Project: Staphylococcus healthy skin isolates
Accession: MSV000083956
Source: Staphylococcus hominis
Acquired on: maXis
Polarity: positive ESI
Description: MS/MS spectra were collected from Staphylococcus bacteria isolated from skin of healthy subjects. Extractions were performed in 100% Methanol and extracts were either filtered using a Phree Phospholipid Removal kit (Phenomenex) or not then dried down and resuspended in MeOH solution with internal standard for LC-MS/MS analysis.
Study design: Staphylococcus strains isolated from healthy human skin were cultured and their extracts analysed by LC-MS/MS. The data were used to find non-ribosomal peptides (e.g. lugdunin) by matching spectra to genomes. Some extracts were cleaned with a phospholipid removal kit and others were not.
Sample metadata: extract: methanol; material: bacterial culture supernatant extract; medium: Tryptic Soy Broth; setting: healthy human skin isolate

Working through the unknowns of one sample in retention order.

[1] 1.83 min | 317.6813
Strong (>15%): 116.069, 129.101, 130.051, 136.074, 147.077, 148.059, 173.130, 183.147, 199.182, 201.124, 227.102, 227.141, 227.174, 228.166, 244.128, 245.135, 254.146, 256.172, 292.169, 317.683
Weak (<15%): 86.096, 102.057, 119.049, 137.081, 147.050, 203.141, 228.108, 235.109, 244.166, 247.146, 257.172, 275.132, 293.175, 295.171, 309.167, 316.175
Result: Low-mass fragments fit 116.069 C5H10NO2+, 102.057 C4H8NO2+, 86.096 C5H12N+. Formula: undetermined. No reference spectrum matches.

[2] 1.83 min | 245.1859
Strong (>15%): 86.097 [C5H12N+], 245.186 [C12H25N2O3+ precursor]
Weak (<15%): 76.041 [C2H6NO2+], 84.081 [C5H10N+], 101.110, 112.085, 116.045, 129.103 [C6H13N2O+], 130.105, 131.051 [C9H7O+], 132.085, 132.104 [C6H14NO2+], 147.112 [C6H15N2O2+ (C6H10O lost)], 158.068, 159.078 [C6H11N2O3+ (C6H14 lost)], 165.141, 167.110, 173.128 [C8H17N2O2+ (C4H8O lost)], 181.130, 185.097, 187.126, 193.096, 197.171, 198.085, 199.184, 201.119, 207.150, 217.145, 218.134, 227.171, 228.157 [C12H22NO3+ (NH3 lost)], 229.114, 229.160, 240.131, 242.106, 242.184
Result: Likely formula C12H24N2O3 ([M+H]+, ion C12H25N2O3+). Class: Carboxylic acids and derivatives. Confidence 0.81.

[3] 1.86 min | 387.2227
Strong (>15%): 173.093 [C7H13N2O3+], 187.107 [C8H15N2O3+], 229.154 [C11H21N2O3+], 233.151, 270.182 [C13H24N3O3+], 272.160 [C12H22N3O4+], 387.220 [C17H31N4O6+ precursor]
Weak (<15%): 116.071 [C5H10NO2+], 129.101 [C6H13N2O+], 145.098 [C6H13N2O2+], 157.098 [C7H13N2O2+], 187.144 [C9H19N2O2+], 188.111, 201.121 [C9H17N2O3+], 215.139 [C10H19N2O3+], 217.122 [C14H17O2+], 230.157, 244.131, 369.221, 385.249
Result: Likely formula C17H30N4O6 ([M+H]+, ion C17H31N4O6+). Confidence 0.84.

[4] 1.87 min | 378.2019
Strong (>15%): 116.071 [C5H10NO2+], 136.077 [C8H10NO+], 235.145, 263.139 [C14H19N2O3+], 378.199 [C19H28N3O5+ precursor]
Weak (<15%): 117.075, 173.094 [C7H13N2O3+], 233.134 [C18H17+], 236.145 [C17H18N+], 261.121 [C14H17N2O3+], 264.142, 279.131 [C14H19N2O4+ (C5H9NO lost)], 376.189
Result: Tentatively Val-Tyr-Pro, CC(C)C(N)C(=O)NC(Cc1ccc(O)cc1)C(=O)N1CCCC1C(=O)O or a related isomer (C19H27N3O5, [M+H]+). Class: Carboxylic acids and derivatives. Confidence 0.50.
Structure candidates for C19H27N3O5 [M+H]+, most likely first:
- 13% Val-Tyr-Pro, CC(C)C(N)C(=O)NC(Cc1ccc(O)cc1)C(=O)N1CCCC1C(=O)O
- 4% Tyr-Val-Pro, CC(C)C(NC(=O)C(N)Cc1ccc(O)cc1)C(=O)N1CCCC1C(=O)O
- 83% something else

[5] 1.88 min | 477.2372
Strong (>15%): 214.055 [C9H12NO3S+], 217.119 [C9H17N2O4+], 229.155 [C11H21N2O3+], 249.091, 477.238 [C20H37N4O7S+ precursor]
Weak (<15%): 150.054 [C8H8NO2+], 151.065, 157.099 [C12H13+], 168.066 [C8H10NO3+], 217.098, 230.157, 250.091, 261.121, 413.239, 474.254, 475.249
Result: Likely formula C20H36N4O7S ([M+H]+, ion C20H37N4O7S+). Class: Polypeptides. Confidence 0.88.
Structure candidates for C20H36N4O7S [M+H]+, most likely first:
- 8% CCC(C)C(NC(=O)C1CCCN1C(=O)C(CCS(C)=O)NC(=O)C(N)C(C)O)C(=O)O (in silico)
- 3% CC(C)CC(NC(=O)C1CCCN1C(=O)C(CCS(C)=O)NC(=O)C(N)C(C)O)C(=O)O (in silico)
- 89% something else

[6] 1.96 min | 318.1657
Strong (>15%): 120.081 [C8H10N+], 129.103 [C6H13N2O+], 147.115, 173.128 [C8H17N2O2+], 181.097 [C9H13N2O2+], 201.126, 227.117, 244.129 [C10H18N3O4+ (C3H6O2 lost)], 244.166 [C11H22N3O3+ (C2H2O3 lost)], 255.114, 286.166, 300.172, 318.166 [C13H24N3O6+ precursor]
Weak (<15%): 84.081 [C5H10N+], 116.073, 130.087 [C6H12NO2+], 136.076 [C8H10NO+], 148.062 [C5H10NO4+], 171.149 [C9H19N2O+], 199.117, 199.146 [C10H19N2O2+], 217.131, 226.155 [C11H20N3O2+ (C2H4O4 lost)], 228.124, 233.161, 245.098, 245.127, 245.169, 256.120, 264.139, 272.151, 283.112, 292.169, 301.175, 309.167, 310.158
Result: Likely formula C13H23N3O6 ([M+H]+, ion C13H24N3O6+). This scan alone may not settle the call. Confidence 0.81.

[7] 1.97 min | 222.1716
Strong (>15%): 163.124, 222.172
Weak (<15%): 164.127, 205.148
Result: Formula: undetermined. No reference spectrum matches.

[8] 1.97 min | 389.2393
Strong (>15%): 171.112 [C8H15N2O2+], 217.116 [C9H17N2O4+], 219.134 [C9H19N2O4+], 229.153 [C11H21N2O3+], 230.157, 244.129 [C10H18N3O4+], 270.180 [C13H24N3O3+], 387.222, 389.239 [C17H33N4O6+ precursor]
Weak (<15%): 86.097 [C5H12N+], 102.056 [C4H8NO2+], 116.075, 129.100, 147.065, 157.097 [C7H13N2O2+], 173.128 [C8H17N2O2+], 185.098, 185.133 [C14H17+], 187.100, 187.144 [C9H19N2O2+], 189.125 [C8H17N2O3+], 197.114 [C6H17N2O5+], 197.129 [C10H17N2O2+], 201.125, 215.133, 218.115, 225.159 [C12H21N2O2+], 227.102 [C10H15N2O4+], 233.148 [C10H21N2O4+], 244.164 [C11H22N3O3+], 245.128 [C14H17N2O2+], 271.186, 272.156, 276.155 [C11H22N3O5+], 371.229 [C17H31N4O5+ (H2O lost)], 372.227
Result: Likely formula C17H32N4O6 ([M+H]+, ion C17H33N4O6+). Confidence 0.87.

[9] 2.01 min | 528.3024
Strong (>15%): 183.149 [C10H19N2O+], 211.143 [C11H19N2O2+], 217.118 [C9H17N2O4+], 244.130 [C10H18N3O4+], 244.165 [C11H22N3O3+], 312.192 [C15H26N3O4+], 318.168, 341.218, 342.221, 345.178 [C14H25N4O6+], 525.339, 526.342, 528.298 [C24H42N5O8+ precursor]
Weak (<15%): 171.113 [C8H15N2O2+], 181.096 [C9H13N2O2+], 187.108 [C8H15N2O3+], 197.128 [C10H17N2O2+], 199.107 [C9H15N2O3+], 213.121, 215.140 [C10H19N2O3+], 226.120, 227.101 [C10H15N2O4+], 229.159 [C16H21O+], 235.118, 245.133, 245.167, 253.166, 300.157 [C13H22N3O5+], 312.154, 314.178, 327.158 [C15H23N2O6+], 329.185 [C14H25N4O5+], 343.224, 346.173 [C13H24N5O6+], 357.208, 526.198
Result: Likely formula C24H41N5O8 ([M+H]+, ion C24H42N5O8+). Class: Polypeptides. This scan alone may not settle the call. Confidence 0.84.
Structure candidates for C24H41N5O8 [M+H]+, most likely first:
- 6% CCC(C)C(NC(=O)C1CCCN1)C(=O)NC(C(=O)N1CCCC1C(=O)NC(C(=O)O)C(C)O)C(C)O (in silico)
- 4% CC(C)CC(NC(=O)C1CCCN1)C(=O)NC(C(=O)N1CCCC1C(=O)NC(C(=O)O)C(C)O)C(C)O (in silico)
- 90% something else

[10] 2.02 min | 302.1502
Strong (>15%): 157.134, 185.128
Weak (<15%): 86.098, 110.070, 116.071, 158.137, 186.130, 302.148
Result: Low-mass fragments fit 116.071 C5H10NO2+, 86.098 C5H12N+. Formula candidates: C16H20N3O3+ (score 0.45, explains 64%). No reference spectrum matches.

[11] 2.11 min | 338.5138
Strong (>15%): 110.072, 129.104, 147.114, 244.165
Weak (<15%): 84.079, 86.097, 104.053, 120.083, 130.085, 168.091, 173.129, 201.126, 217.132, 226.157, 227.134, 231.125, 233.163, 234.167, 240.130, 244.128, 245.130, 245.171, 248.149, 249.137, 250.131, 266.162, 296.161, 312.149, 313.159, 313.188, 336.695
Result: Low-mass fragments fit 86.097 C5H12N+, 84.079 C5H10N+. Formula: undetermined. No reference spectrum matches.

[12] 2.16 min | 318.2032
Strong (>15%): 86.098 [C5H12N+], 102.055 [C4H8NO2+], 118.088, 129.105, 130.050 [C5H8NO3+], 132.105, 142.087 [C7H12NO2+], 148.061 [C5H10NO4+], 155.083 [C12H11+], 157.134 [C8H17N2O+], 159.114 [C7H15N2O2+], 173.128 [C8H17N2O2+], 185.131, 187.109, 201.122 [C9H17N2O3+], 205.122 [C13H17O2+], 244.169, 318.200 [C14H28N3O5+ precursor]
Weak (<15%): 110.069, 116.074, 127.089, 136.072 [C3H10N3O3+], 147.111 [C6H15N2O2+], 148.039 [C8H6NO2+], 159.074, 166.080, 170.077 [C3H12N3O5+], 187.086 [C11H11N2O+], 211.151, 226.153 [C11H20N3O2+ (C3H8O3 lost)], 227.113, 263.137, 272.139, 298.219, 299.124, 300.191 [C14H26N3O4+ (H2O lost)]
Result: Likely formula C14H27N3O5 ([M+H]+, ion C14H28N3O5+). This scan alone may not settle the call. Confidence 0.90.

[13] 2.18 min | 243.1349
Strong (>15%): 197.130 [C10H17N2O2+ (CH2O2 lost)], 225.123 [C11H17N2O3+ (H2O lost)], 226.124, 243.135 [C11H19N2O4+ precursor]
Weak (<15%): 86.098 [C5H12N+], 87.083, 96.086, 102.058, 107.049 [C7H7O+], 110.087, 120.081 [C8H10N+], 129.053 [C6H9O3+], 130.057, 141.065 [C6H9N2O2+], 143.120, 154.054, 169.135, 170.079, 172.097 [C8H14NO3+ (C3H5NO lost)], 172.143, 175.119, 179.125, 181.126, 183.150, 199.074, 199.181, 200.179, 211.079, 214.198, 215.125, 221.138, 227.174, 228.113, 238.158
Result: Best ion formula, uncertain: C11H19N2O4+. Confidence 0.61.

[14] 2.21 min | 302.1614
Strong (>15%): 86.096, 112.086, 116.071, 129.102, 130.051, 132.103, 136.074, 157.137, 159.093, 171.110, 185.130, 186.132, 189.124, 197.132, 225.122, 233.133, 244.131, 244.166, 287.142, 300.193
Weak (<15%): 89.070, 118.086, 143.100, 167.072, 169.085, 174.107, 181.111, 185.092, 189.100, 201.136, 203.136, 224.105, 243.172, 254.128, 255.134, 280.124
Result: Low-mass fragments fit 132.103 C6H14NO2+, 118.086 C5H12NO2+, 116.071 C5H10NO2+, 89.070 C3H9N2O+, 86.096 C5H12N+. Commonly read as 86.096 (leucine or isoleucine immonium), though other structures fit. Formula: undetermined. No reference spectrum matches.

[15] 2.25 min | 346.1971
Strong (>15%): 175.107 [C7H15N2O3+], 187.107 [C8H15N2O3+], 201.125, 215.104 [C9H15N2O4+], 229.117 [C10H17N2O4+], 247.130 [C10H19N2O5+ (C5H9NO lost)], 346.196 [C15H28N3O6+ precursor]
Weak (<15%): 86.096 [C5H12N+], 87.102, 102.051, 110.072 [C5H8N3+], 116.066, 129.103 [C6H13N2O+], 132.103 [C6H14NO2+], 143.118 [C7H15N2O+], 147.076 [C5H11N2O3+], 157.105, 166.085 [C9H12NO2+], 171.112 [C8H15N2O2+], 173.129 [C8H17N2O2+], 185.165 [C10H21N2O+], 197.131, 200.143 [C14H18N+], 203.121, 216.110, 223.149, 228.134 [C10H18N3O3+], 230.115, 233.112 [C9H17N2O5+], 244.162, 245.171, 248.129 [C14H18NO3+ (CH10N2O3 lost)], 269.166, 296.165, 328.189 [C15H26N3O5+ (H2O lost)]
Result: Best ion formula, uncertain: C15H28N3O6+. Confidence 0.64.
Structure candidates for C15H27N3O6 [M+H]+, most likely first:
- 14% Leu-Asp-Val, CC(C)CC(N)C(=O)NC(CC(=O)O)C(=O)NC(C(=O)O)C(C)C
- 11% Val-Asp-Ile, CCC(C)C(NC(=O)C(CC(=O)O)NC(=O)C(N)C(C)C)C(=O)O
- 9% Val-Asp-Leu, CC(C)CC(NC(=O)C(CC(=O)O)NC(=O)C(N)C(C)C)C(=O)O
- 7% Ile-Asp-Val, CCC(C)C(N)C(=O)NC(CC(=O)O)C(=O)NC(C(=O)O)C(C)C
- 59% something else

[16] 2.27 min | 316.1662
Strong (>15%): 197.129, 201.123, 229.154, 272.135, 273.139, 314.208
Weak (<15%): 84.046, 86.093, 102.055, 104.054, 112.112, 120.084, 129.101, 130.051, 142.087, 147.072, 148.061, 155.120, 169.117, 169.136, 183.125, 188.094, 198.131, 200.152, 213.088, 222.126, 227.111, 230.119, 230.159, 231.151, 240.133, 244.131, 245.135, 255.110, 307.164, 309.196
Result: Low-mass fragments fit 112.112 C7H14N+, 102.055 C4H8NO2+, 84.046 C4H6NO+. Formula: undetermined. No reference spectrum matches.
